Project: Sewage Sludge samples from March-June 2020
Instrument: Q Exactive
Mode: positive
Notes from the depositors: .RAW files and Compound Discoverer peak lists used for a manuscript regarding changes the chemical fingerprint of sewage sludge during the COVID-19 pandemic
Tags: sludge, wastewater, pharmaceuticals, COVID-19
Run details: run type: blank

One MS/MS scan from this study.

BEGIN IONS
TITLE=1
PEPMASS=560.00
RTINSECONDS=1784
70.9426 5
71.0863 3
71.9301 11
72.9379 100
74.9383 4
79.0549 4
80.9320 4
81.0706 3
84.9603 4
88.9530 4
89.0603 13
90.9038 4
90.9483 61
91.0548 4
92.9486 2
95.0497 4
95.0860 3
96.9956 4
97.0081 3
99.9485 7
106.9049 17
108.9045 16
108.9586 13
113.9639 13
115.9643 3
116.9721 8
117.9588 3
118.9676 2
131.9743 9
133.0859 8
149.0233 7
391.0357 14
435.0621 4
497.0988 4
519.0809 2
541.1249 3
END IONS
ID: Reads as inorganic or metal-containing ion. A better scan would help confirm this.
